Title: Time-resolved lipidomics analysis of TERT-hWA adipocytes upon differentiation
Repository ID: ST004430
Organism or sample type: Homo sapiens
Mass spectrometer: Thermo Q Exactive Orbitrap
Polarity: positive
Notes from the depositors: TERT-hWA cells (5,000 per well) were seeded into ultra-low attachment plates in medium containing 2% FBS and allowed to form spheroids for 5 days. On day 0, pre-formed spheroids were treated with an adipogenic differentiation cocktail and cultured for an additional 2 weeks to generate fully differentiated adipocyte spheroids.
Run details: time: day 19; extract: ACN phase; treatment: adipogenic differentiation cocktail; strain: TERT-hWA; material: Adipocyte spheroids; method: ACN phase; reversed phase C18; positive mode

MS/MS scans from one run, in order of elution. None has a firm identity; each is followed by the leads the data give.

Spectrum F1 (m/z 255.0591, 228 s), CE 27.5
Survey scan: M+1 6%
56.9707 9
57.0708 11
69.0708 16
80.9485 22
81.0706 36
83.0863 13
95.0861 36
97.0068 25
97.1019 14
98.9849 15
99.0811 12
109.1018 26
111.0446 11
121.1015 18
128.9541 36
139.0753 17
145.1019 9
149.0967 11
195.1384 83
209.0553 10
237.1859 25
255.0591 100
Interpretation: Unknown.

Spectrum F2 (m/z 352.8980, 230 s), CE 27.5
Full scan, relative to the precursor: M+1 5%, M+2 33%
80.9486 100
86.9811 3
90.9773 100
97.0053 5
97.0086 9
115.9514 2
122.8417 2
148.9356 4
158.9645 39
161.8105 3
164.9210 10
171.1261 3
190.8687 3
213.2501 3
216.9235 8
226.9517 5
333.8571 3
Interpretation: Likely inorganic or metal-containing ion.

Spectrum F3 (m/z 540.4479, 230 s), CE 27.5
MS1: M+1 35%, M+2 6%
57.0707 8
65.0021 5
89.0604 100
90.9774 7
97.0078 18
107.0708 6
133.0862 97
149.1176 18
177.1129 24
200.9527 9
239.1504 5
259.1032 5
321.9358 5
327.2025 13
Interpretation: [M+NH4]+ of C28H58O8; a weak lead is CCCCCCCCCCCCCCOCCOCCOCCOCCOCCOCCOCCO or something close to it. Class: Organooxygen compounds.
Peak assignments: 327.2025 C14H31O8+; 239.1504 C10H23O6+; 149.1176 C7H17O3+; 107.0708 C4H11O3+; 65.0021 C4HO+; 57.0707 C4H9+
Possible structures for C28H58O8 [M+NH4]+ (probability): CCCCCCCCCCCCCCOCCOCCOCCOCCOCCOCCOCCO 0.56; not listed 0.44

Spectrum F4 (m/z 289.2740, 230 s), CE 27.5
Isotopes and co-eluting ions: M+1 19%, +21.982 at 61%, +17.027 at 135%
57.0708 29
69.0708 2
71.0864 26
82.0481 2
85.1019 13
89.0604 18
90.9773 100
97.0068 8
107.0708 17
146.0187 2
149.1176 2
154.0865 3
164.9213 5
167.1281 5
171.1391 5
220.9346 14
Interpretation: Likely formula C17H36O3 ([M+H]+, ion C17H37O3+).

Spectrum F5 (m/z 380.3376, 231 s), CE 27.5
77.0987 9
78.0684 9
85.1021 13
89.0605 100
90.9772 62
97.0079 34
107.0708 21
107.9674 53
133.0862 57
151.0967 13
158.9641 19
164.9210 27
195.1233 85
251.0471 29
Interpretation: Likely 3,6,9,12-Tetraoxatetracosan-1-ol, CCCCCCCCCCCCOCCOCCOCCOCCO or a close isomer (C20H42O5, [M+NH4]+). Class: Organooxygen compounds. The spectrum may be mixed.
Peak assignments: 195.1233 C8H19O5+; 151.0967 C6H15O4+; 107.0708 C4H11O3+; 85.1021 C6H13+
Possible structures for C20H42O5 [M+NH4]+ (probability): 3,6,9,12-Tetraoxatetracosan-1-ol, CCCCCCCCCCCCOCCOCCOCCOCCO 0.20; 2-[2-[2-(2-dodecan-2-yloxyethoxy)ethoxy]ethoxy]ethanol, CCCCCCCCCCC(C)OCCOCCOCCOCCO 0.12; 2-[2-[2-(2-dodecan-3-yloxyethoxy)ethoxy]ethoxy]ethanol, CCCCCCCCCC(CC)OCCOCCOCCOCCO 0.06; not listed 0.62

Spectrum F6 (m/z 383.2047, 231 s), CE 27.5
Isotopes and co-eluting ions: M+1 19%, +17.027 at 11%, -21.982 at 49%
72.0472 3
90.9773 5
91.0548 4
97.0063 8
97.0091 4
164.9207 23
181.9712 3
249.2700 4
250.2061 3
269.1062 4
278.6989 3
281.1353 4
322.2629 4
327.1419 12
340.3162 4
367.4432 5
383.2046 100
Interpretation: Tentative composition C18H32NaO7+.

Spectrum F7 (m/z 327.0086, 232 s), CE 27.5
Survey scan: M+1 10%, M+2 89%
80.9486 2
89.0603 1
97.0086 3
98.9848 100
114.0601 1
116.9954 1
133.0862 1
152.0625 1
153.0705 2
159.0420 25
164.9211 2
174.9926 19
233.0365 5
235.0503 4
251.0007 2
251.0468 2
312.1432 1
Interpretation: Tentative composition C9H19Cl3O4P+.

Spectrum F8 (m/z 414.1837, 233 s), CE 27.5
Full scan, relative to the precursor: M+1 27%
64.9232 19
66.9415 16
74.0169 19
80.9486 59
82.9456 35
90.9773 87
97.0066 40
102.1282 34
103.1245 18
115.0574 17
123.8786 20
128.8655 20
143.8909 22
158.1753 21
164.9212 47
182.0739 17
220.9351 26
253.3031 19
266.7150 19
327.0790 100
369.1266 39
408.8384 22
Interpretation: Losses from the precursor: C2H7N to 369.1266. Fragments with one fitting formula: 102.1282 C6H16N+.

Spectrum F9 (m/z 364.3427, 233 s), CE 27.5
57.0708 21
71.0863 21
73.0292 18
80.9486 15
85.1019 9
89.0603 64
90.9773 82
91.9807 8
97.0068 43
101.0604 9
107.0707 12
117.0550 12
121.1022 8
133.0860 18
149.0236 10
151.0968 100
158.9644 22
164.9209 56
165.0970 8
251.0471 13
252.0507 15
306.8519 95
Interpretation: [M+NH4]+ of C20H42O4; a weak lead is 2-[2-(2-tetradecoxyethoxy)ethoxy]ethanol, CCCCCCCCCCCCCCOCCOCCOCCO or something close to it. Some main peaks are unassigned, so the spectrum may be mixed. The spectrum may be mixed.

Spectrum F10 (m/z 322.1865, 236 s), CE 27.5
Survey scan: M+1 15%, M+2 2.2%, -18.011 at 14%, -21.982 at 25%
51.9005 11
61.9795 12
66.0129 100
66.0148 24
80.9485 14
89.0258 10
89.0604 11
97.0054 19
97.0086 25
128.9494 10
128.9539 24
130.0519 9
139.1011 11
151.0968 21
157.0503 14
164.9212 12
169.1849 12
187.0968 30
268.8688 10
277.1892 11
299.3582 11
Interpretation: Fragments with one fitting formula: 151.0968 C6H15O4+, 89.0604 C4H9O2+.

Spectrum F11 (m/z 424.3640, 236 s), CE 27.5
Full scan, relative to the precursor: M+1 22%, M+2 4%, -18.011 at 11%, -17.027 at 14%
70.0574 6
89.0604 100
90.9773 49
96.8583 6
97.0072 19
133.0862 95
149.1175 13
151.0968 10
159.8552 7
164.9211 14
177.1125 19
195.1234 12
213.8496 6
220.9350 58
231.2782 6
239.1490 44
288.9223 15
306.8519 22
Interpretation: [M+NH4]+ of C22H46O6; a weak lead is Laureth-5, CCCCCCCCCCCCOCCOCCOCCOCCOCCO or something close to it. Class: Organooxygen compounds.
Peak assignments: 239.1490 C10H23O6+; 195.1234 C8H19O5+; 151.0968 C6H15O4+; 149.1175 C7H17O3+
Possible structures for C22H46O6 [M+NH4]+ (probability): Laureth-5, CCCCCCCCCCCCOCCOCCOCCOCCOCCO 0.59; CCCCCCCCCCC(C)OCCOCCOCCOCCOCCO 0.11; not listed 0.30

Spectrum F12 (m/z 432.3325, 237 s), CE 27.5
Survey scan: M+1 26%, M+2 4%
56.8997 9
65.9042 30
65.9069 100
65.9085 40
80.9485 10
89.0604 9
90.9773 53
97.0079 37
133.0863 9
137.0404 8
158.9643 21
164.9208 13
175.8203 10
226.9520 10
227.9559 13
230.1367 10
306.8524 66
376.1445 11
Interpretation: Tentative composition C23H46NO6+. This spectrum alone may not be enough to confirm it. Some main peaks are unassigned, so the spectrum may be mixed.

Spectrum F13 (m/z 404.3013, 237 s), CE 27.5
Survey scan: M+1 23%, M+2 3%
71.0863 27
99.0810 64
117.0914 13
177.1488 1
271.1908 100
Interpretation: Tentatively Tricaproin (C6:0), CCCCCC(=O)OCC(COC(=O)CCCCC)OC(=O)CCCCC (C21H38O6, [M+NH4]+).
Peak assignments: 271.1908 C15H27O4+; 117.0914 C6H13O2+; 99.0810 C6H11O+; 71.0863 C5H11+
Possible structures for C21H38O6 [M+NH4]+ (probability): Tricaproin (C6:0), CCCCCC(=O)OCC(COC(=O)CCCCC)OC(=O)CCCCC 0.62; not listed 0.38

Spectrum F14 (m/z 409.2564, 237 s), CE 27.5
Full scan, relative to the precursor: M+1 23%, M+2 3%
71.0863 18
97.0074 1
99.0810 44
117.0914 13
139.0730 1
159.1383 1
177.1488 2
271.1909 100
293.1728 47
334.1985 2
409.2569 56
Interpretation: Likely Tricaproin (C6:0), CCCCCC(=O)OCC(COC(=O)CCCCC)OC(=O)CCCCC (C21H38O6, [M+Na]+).
Peak assignments: 409.2569 C21H38NaO6+ (precursor); 293.1728 C15H26NaO4+; 271.1909 C15H27O4+; 117.0914 C6H13O2+ (piece *OC(=O)CCCCC); 99.0810 C6H11O+ (piece *C(=O)CCCCC); 71.0863 C5H11+ (piece *CCCCC)
Possible structures for C21H38O6 [M+Na]+ (probability): Tricaproin (C6:0), CCCCCC(=O)OCC(COC(=O)CCCCC)OC(=O)CCCCC 0.71; 2,3-bis(2-methylpentanoyloxy)propyl 2-methylpentanoate, CCCC(C)C(=O)OCC(COC(=O)C(C)CCC)OC(=O)C(C)CCC 0.04; 2,3-bis(2-ethylbutanoyloxy)propyl 2-ethylbutanoate, CCC(CC)C(=O)OCC(COC(=O)C(CC)CC)OC(=O)C(CC)CC 0.04; not listed 0.21

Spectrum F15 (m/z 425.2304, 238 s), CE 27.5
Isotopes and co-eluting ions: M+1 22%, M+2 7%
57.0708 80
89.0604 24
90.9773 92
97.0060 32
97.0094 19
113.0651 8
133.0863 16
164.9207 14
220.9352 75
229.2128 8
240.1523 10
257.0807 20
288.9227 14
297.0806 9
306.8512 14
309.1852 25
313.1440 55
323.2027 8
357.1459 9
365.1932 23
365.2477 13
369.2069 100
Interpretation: Composition C21H38KO6+; not identified further. Another ion of the same compound would help confirm this.
